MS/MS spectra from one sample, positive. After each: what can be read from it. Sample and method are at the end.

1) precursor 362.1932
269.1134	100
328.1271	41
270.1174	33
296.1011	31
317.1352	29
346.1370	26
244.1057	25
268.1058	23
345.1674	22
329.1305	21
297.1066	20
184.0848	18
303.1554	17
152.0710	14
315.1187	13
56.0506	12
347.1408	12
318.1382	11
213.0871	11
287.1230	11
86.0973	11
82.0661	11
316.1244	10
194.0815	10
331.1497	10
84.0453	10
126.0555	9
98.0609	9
Probably not a sample metabolite as such: calcium adduct ion, CaC15H34N2O3S+. Confidence 0.67. Elutes at 1.8 min.

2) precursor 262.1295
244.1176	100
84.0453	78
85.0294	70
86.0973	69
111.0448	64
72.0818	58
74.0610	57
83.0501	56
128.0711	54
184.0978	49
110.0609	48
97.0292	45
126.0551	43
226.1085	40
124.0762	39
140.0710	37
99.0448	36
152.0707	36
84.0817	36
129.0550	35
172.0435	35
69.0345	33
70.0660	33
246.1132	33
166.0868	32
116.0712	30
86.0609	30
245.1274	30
Best ion formula, uncertain: C11H20NO6+. Confidence 0.80. Elutes at 1.8 min.
Candidates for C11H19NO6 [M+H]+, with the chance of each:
  Mycosporine serinol, COC1=C(NC(CO)CO)CC(O)(CO)CC1=O 6%
  COC1OC(C)C(O)C(OC(C)=O)C1NC(C)=O 4%
  not listed 90%
Peaks:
  226.1085 C11H16NO4+ (loss of 2 H2O)
  184.0978 C9H14NO3+ (loss of C2H6O3)
  166.0868 C9H12NO2+ (loss of C2H8O4)
  152.0707 C8H10NO2+ (loss of C3H10O4)
  140.0710 C7H10NO2+ (loss of C4H10O4)
  129.0550 C6H9O3+ (loss of C5H11NO3)
  128.0711 C6H10NO2+ (loss of C5H10O4)
  126.0551 C6H8NO2+ (loss of C5H12O4)
  124.0762 C7H10NO+ (loss of C4H10O5)
  116.0712 C5H10NO2+ (loss of C6H10O4)
  111.0448 C6H7O2+ (loss of C5H13NO4)
  110.0609 C6H8NO+ (loss of C5H12O5)
  99.0448 C5H7O2+ (loss of C6H13NO4)
  97.0292 C5H5O2+ (loss of C6H15NO4)
  86.0973 C5H12N+ (loss of C6H8O6)
  86.0609 C4H8NO+ (loss of C7H12O5)
  85.0294 C4H5O2+ (loss of C7H15NO4)
  84.0817 C5H10N+ (loss of C6H10O6)
  84.0453 C4H6NO+ (loss of C7H14O5)
  83.0501 C5H7O+ (loss of C6H13NO5)
  74.0610 C3H8NO+ (loss of C8H12O5)
  72.0818 C4H10N+ (loss of C7H10O6)
  70.0660 C4H8N+ (loss of C7H12O6)
  69.0345 C4H5O+ (loss of C7H15NO5)

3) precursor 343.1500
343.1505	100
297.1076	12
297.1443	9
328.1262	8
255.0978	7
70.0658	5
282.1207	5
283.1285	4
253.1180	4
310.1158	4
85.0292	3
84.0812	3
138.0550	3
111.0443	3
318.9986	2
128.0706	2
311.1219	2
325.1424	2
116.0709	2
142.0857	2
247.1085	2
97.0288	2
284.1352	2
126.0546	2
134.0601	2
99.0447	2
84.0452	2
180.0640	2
Best ion formula, uncertain: C13H24N2NaO7+. Another ion of the same compound would help confirm this. Confidence 0.72. Elutes at 1.4 min.
Peaks:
  343.1505 precursor
  311.1219 C12H20N2NaO6+ (loss of CH4O)
  297.1443 C12H22N2NaO5+ (loss of CH2O2)
  297.1076 C11H18N2NaO6+ (loss of C2H6O)
  283.1285 C11H20N2NaO5+ (loss of C2H4O2)
  253.1180 C10H18N2NaO4+ (loss of C3H6O3)
  247.1085 C13H15N2O3+ (loss of H9NaO4)
  180.0640 C7H11NNaO3+ (loss of C6H13NO4)
  138.0550 C7H8NO2+
  134.0601 C8H8NO+
  128.0706 C6H10NO2+
  116.0709 C5H10NO2+
  111.0443 C6H7O2+
  99.0447 C5H7O2+
  97.0288 C5H5O2+
  85.0292 C4H5O2+
  84.0812 C5H10N+
  84.0452 C4H6NO+
  70.0658 C4H8N+

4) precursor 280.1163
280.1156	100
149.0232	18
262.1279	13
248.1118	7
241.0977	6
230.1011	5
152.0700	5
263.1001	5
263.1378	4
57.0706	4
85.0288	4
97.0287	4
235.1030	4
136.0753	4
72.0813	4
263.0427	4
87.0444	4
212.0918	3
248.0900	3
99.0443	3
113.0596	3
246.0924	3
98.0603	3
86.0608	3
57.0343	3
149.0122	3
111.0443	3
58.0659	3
Mass differences fit CH4O to 248.0900. By mass alone: 87.0444 C4H7O2+, 86.0608 C4H8NO+, 85.0288 C4H5O2+, 72.0813 C4H10N+, 58.0659 C3H8N+, 57.0706 C4H9+, 57.0343 C3H5O+. No confident formula. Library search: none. Elutes at 1.3 min.

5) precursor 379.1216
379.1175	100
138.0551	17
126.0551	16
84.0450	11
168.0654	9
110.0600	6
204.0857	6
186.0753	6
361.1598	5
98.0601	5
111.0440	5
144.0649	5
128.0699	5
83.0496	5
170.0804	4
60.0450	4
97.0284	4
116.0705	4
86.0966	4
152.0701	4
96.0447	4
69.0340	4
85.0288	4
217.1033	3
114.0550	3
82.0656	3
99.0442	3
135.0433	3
By mass alone: 116.0705 C5H10NO2+, 114.0550 C5H8NO2+, 86.0966 C5H12N+, 85.0288 C4H5O2+, 84.0450 C4H6NO+, 82.0656 C5H8N+, 60.0450 C2H6NO+. No confident formula. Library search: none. Elutes at 1.3 min.

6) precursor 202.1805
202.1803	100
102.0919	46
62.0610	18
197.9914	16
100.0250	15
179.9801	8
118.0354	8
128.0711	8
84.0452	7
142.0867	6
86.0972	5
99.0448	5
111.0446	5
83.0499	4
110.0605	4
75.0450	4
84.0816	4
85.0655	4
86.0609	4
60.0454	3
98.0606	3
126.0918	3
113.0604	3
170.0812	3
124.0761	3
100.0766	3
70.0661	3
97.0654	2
Best ion formula, uncertain: C11H24NO2+. Confidence 0.90. Elutes at 1.5 min.
Candidates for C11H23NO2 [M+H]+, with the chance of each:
  4-Hydroxy-1-(2-hydroxyethyl)-2,2,6,6-tetramethylpiperidine, CC1(C)CC(O)CC(C)(C)N1CCO 19%
  not listed 81%
Peaks:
  202.1803 precursor
  102.0919 C5H12NO+ (loss of C6H12O)
  100.0766 C5H10NO+ (loss of C6H14O)
  99.0448 C5H7O2+ (loss of C6H17N)
  98.0606 C5H8NO+ (loss of C6H16O)
  97.0654 C6H9O+ (loss of C5H15NO)
  86.0972 C5H12N+ (loss of C6H12O2)
  86.0609 C4H8NO+ (loss of C7H16O)
  85.0655 C5H9O+ (loss of C6H15NO)
  84.0816 C5H10N+ (loss of C6H14O2)
  84.0452 C4H6NO+ (loss of C7H18O)
  83.0499 C5H7O+ (loss of C6H17NO)
  75.0450 C3H7O2+ (loss of C8H17N)
  70.0661 C4H8N+ (loss of C7H16O2)
  62.0610 C2H8NO+ (loss of C9H16O)
  60.0454 C2H6NO+ (loss of C9H18O)

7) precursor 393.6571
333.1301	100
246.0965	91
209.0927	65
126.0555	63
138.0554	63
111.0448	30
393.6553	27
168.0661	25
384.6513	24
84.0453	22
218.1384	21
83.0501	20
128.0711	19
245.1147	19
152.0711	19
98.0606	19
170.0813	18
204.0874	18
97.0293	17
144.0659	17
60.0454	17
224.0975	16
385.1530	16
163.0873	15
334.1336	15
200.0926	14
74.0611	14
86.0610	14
By mass alone: 144.0659 C6H10NO3+, 97.0293 C5H5O2+, 86.0610 C4H8NO+, 84.0453 C4H6NO+, 83.0501 C5H7O+, 74.0611 C3H8NO+, 60.0454 C2H6NO+. No confident formula. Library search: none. Elutes at 1.8 min.

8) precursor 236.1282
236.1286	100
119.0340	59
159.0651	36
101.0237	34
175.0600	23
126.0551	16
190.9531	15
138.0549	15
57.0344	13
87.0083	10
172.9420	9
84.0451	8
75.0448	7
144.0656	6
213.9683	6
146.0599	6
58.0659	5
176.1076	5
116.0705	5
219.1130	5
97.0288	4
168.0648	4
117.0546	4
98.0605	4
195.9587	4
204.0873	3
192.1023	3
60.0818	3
Best ion formula, uncertain: C13H18NO3+. Elutes at 1.3 min.

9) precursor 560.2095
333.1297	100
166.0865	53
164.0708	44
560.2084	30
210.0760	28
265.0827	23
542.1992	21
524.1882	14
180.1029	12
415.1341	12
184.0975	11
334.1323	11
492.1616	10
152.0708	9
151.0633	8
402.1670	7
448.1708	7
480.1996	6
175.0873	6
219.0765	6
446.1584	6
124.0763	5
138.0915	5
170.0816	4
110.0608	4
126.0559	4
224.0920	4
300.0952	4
Mass differences fit H2O to 542.1992, 2 H2O to 524.1882. No confident formula. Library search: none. Elutes at 1.7 min.

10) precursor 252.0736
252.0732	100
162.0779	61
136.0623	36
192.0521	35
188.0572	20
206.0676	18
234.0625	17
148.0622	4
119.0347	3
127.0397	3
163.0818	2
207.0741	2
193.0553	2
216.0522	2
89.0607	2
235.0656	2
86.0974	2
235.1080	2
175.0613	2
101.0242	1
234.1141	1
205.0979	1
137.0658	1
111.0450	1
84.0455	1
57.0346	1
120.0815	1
[M+H]+ of C9H9N5O4; best candidate, uncertain: 2-(9H-purin-6-ylamino)butanedioic acid, O=C(O)CC(Nc1ncnc2[nH]cnc12)C(=O)O. Class: Carboxylic acids and derivatives. Confidence 0.69. Elutes at 1.7 min.
Candidates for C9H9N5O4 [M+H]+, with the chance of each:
  2-(9H-purin-6-ylamino)butanedioic acid, O=C(O)CC(Nc1ncnc2[nH]cnc12)C(=O)O 69%
  not listed 31%
Peaks:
  252.0732 precursor
  234.0625 C9H8N5O3+ (loss of H2O)
  206.0676 C8H8N5O2+ (loss of CH2O2)
  192.0521 C7H6N5O2+ (loss of C2H4O2)
  188.0572 C8H6N5O+ (loss of CH2O2 + H2O)
  162.0779 C7H8N5+ (loss of C2H2O4)
  136.0623 C5H6N5+ (loss of C4H4O4)
  127.0397 C6H7O3+ (loss of C3H3N5O)
  119.0347 C4H7O4+ (loss of C5H3N5)

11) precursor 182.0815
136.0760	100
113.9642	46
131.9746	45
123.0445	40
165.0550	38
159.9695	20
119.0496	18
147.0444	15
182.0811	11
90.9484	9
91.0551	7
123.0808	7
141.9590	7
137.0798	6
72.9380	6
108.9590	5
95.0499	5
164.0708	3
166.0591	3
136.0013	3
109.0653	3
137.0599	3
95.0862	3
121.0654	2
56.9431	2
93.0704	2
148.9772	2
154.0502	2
Likely Tyrosine, NC(Cc1ccc(O)cc1)C(=O)O or a close isomer (C9H11NO3, [M+H]+). Class: Carboxylic acids and derivatives. Confidence 0.88. Elutes at 1.7 min.
Candidates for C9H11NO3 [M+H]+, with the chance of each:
  Tyrosine, NC(Cc1ccc(O)cc1)C(=O)O 46%
  not listed 54%
Peaks:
  182.0811 precursor
  165.0550 C9H9O3+ (loss of NH3)
  147.0444 C9H7O2+ (loss of H2O + NH3)
  136.0760 C8H10NO+ (loss of CH2O2)
  123.0445 C7H7O2+ (loss of C2H5NO)
  119.0496 C8H7O+ (loss of CH5NO2)
  95.0499 C6H7O+ (loss of C3H5NO2)
  91.0551 C7H7+ (loss of C2H5NO3)

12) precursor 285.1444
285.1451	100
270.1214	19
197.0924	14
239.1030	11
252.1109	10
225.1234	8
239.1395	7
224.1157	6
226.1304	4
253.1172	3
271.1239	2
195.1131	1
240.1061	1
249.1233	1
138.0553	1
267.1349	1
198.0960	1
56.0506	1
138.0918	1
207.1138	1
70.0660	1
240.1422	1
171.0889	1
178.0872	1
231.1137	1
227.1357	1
Likely Palythene, CC=CNC1=C(OC)C(=NCC(=O)O)CC(O)(CO)C1 (C13H20N2O5, [M+H]+). Class: Carboxylic acids and derivatives. Confidence 0.76. Elutes at 1.6 min.
Candidates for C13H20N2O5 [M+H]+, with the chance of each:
  Palythene, CC=CNC1=C(OC)C(=NCC(=O)O)CC(O)(CO)C1 76%
  not listed 24%
Peaks:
  285.1451 precursor
  270.1214 C12H18N2O5+•
  267.1349 C13H19N2O4+ (loss of H2O)
  252.1109 C12H16N2O4+•
  239.1395 C12H19N2O3+ (loss of CH2O2)
  239.1030 C11H15N2O4+ (loss of C2H6O)
  225.1234 C11H17N2O3+ from *N=C1CC(O)(CO)CC(NC=CC)=C1OC
  224.1157 C11H16N2O3+•
  197.0924 C9H13N2O3+ (loss of C4H8O2)
  195.1131 C10H15N2O2+ (loss of C3H6O3)
  138.0918 C8H12NO+ (loss of C5H9NO4)
  138.0553 C7H8NO2+ (loss of C6H13NO3)
  56.0506 C3H6N+

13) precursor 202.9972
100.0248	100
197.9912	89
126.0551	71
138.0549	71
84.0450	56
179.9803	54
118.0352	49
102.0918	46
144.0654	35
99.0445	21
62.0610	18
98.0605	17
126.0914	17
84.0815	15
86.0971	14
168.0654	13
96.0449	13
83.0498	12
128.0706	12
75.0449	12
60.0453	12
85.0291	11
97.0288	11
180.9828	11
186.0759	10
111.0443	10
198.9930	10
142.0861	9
No confident formula. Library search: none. Elutes at 1.3 min.

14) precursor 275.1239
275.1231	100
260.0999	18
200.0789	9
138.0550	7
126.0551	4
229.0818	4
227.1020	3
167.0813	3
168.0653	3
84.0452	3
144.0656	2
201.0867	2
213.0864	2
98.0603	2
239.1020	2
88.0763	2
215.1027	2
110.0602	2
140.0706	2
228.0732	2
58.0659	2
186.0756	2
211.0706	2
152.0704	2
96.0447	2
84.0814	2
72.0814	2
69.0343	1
Mass differences fit 2 H2O to 239.1020, C2H6O to 229.0818, C2H4O2 to 215.1027. By mass alone: 144.0656 C6H10NO3+, 88.0763 C4H10NO+, 84.0814 C5H10N+, 84.0452 C4H6NO+, 72.0814 C4H10N+, 69.0343 C4H5O+, 58.0659 C3H8N+. No confident formula. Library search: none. Elutes at 1.3 min.

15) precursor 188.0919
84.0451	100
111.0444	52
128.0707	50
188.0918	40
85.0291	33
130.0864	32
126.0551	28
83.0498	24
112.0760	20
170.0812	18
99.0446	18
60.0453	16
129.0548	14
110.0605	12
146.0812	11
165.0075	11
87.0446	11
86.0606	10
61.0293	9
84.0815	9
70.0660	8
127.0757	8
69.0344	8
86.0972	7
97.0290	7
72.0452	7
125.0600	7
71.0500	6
Likely formula C8H13NO4 ([M+H]+, ion C8H14NO4+). Confidence 0.80. Elutes at 1.4 min.
Peaks:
  188.0918 precursor
  170.0812 C8H12NO3+ (loss of H2O)
  146.0812 C6H12NO3+ (loss of C2H2O)
  130.0864 C6H12NO2+ (loss of C2H2O2)
  129.0548 C6H9O3+ (loss of C2H5NO)
  128.0707 C6H10NO2+ (loss of C2H4O2)
  127.0757 C7H11O2+ (loss of CH3NO2)
  126.0551 C6H8NO2+ (loss of C2H6O2)
  125.0600 C7H9O2+ (loss of CH5NO2)
  112.0760 C6H10NO+ (loss of C2H4O3)
  111.0444 C6H7O2+ (loss of C2H7NO2)
  110.0605 C6H8NO+ (loss of C2H6O3)
  99.0446 C5H7O2+ (loss of C3H7NO2)
  97.0290 C5H5O2+ (loss of C3H9NO2)
  87.0446 C4H7O2+ (loss of C4H7NO2)
  86.0972 C5H12N+ (loss of C3H2O4)
  86.0606 C4H8NO+ (loss of C4H6O3)
  85.0291 C4H5O2+ (loss of C4H9NO2)
  84.0815 C5H10N+ (loss of C3H4O4)
  84.0451 C4H6NO+ (loss of C4H8O3)
  83.0498 C5H7O+ (loss of C3H7NO3)
  72.0452 C3H6NO+ (loss of C5H8O3)
  71.0500 C4H7O+ (loss of C4H7NO3)
  70.0660 C4H8N+ (loss of C4H6O4)
  69.0344 C4H5O+ (loss of C4H9NO3)
  61.0293 C2H5O2+ (loss of C6H9NO2)
  60.0453 C2H6NO+ (loss of C6H8O3)

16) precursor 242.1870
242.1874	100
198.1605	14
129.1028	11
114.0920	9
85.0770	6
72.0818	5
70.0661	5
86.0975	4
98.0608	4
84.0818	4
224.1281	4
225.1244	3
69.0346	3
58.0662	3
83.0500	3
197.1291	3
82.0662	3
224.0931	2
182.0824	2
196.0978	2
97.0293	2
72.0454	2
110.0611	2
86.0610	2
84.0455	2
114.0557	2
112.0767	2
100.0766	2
Mass differences fit C2H7N to 197.1291. By mass alone: 114.0557 C5H8NO2+, 112.0767 C6H10NO+, 110.0611 C6H8NO+, 100.0766 C5H10NO+, 98.0608 C5H8NO+, 97.0293 C5H5O2+, 86.0975 C5H12N+, 86.0610 C4H8NO+, 85.0770 C4H9N2+, 84.0818 C5H10N+, 84.0455 C4H6NO+, 83.0500 C5H7O+, 82.0662 C5H8N+, 72.0818 C4H10N+, 72.0454 C3H6NO+, 70.0661 C4H8N+, 69.0346 C4H5O+, 58.0662 C3H8N+. Candidate ion formulas, none certain: C12H24N3O2+, score 0.30. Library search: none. Elutes at 1.8 min.

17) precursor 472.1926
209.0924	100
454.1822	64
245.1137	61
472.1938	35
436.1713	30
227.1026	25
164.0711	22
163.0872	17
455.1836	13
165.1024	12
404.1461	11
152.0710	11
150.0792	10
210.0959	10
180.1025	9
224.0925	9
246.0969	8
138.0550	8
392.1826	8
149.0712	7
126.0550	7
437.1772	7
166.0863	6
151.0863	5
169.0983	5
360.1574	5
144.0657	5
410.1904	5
Best ion formula, uncertain: C20H30N3O10+. Confidence 0.64. Elutes at 1.7 min.
Peaks:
  472.1938 precursor
  454.1822 C20H28N3O9+ (loss of H2O)
  404.1461 C19H22N3O7+ (loss of CH8O3)
  392.1826 C19H26N3O6+ (loss of CH4O4)
  360.1574 C18H22N3O5+ (loss of C2H8O5)
  245.1137 C10H17N2O5+
  224.0925 C11H14NO4+
  209.0924 C10H13N2O3+
  180.1025 C10H14NO2+
  169.0983 C8H13N2O2+
  166.0863 C9H12NO2+
  165.1024 C9H13N2O+
  164.0711 C9H10NO2+
  163.0872 C9H11N2O+
  152.0710 C8H10NO2+
  150.0792 C8H10N2O+•
  149.0712 C8H9N2O+
  144.0657 C6H10NO3+
  138.0550 C7H8NO2+
  126.0550 C6H8NO2+

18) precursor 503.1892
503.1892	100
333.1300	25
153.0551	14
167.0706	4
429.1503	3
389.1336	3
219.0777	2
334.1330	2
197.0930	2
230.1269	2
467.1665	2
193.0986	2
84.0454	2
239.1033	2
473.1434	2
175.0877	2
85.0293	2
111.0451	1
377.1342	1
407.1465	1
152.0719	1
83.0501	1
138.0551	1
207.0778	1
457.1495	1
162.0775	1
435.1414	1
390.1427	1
By mass alone: 152.0719 C8H10NO2+, 111.0451 C6H7O2+, 85.0293 C4H5O2+, 84.0454 C4H6NO+, 83.0501 C5H7O+. Candidate ion formulas, none certain: C21H31N2O12+, score 0.44. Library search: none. Elutes at 1.7 min.

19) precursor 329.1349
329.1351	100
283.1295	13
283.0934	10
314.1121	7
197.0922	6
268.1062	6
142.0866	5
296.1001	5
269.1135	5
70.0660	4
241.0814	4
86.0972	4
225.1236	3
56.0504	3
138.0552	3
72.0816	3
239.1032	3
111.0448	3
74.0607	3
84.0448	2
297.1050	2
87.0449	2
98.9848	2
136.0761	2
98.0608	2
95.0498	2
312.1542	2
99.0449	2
Likely formula C14H20N2O7 ([M+H]+, ion C14H21N2O7+). Class: Carboxylic acids and derivatives. Confidence 0.83. Elutes at 1.7 min.
Candidates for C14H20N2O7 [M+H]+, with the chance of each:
  CC=C(NC1=C(OC)C(=NCC(=O)O)CC(O)(CO)C1)C(=O)O 17%
  COC1=C(NCC(=O)O)CC(=CO)C=C1NC(C(=O)O)C(C)O 4%
  not listed 79%
Peaks:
  329.1351 precursor
  314.1121 C13H18N2O7+•
  283.1295 C13H19N2O5+ (loss of CH2O2)
  283.0934 C12H15N2O6+ (loss of C2H6O)
  269.1135 C12H17N2O5+ (loss of C2H4O2)
  268.1062 C12H16N2O5+•
  239.1032 C11H15N2O4+ (loss of C3H6O3)
  225.1236 C11H17N2O3+ (loss of C3H4O4)
  197.0922 C9H13N2O3+ (loss of C5H8O4)
  142.0866 C7H12NO2+ (loss of C7H9NO5)
  138.0552 C7H8NO2+ (loss of C7H13NO5)
  136.0761 C8H10NO+ (loss of C6H11NO6)
  111.0448 C6H7O2+
  99.0449 C5H7O2+
  98.0608 C5H8NO+
  95.0498 C6H7O+
  87.0449 C4H7O2+
  86.0972 C5H12N+
  84.0448 C4H6NO+
  74.0607 C3H8NO+
  72.0816 C4H10N+
  70.0660 C4H8N+
  56.0504 C3H6N+

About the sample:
Source given for the study: environmental samples
Preparation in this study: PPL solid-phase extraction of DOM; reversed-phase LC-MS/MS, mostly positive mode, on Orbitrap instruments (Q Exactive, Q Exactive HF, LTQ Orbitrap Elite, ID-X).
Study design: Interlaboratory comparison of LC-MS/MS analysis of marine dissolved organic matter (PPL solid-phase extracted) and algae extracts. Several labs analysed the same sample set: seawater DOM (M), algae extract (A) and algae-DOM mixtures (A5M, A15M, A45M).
Extract: PPL solid-phase extraction
Method: laboratory 12
Material: algae extract 45% in marine DOM
Data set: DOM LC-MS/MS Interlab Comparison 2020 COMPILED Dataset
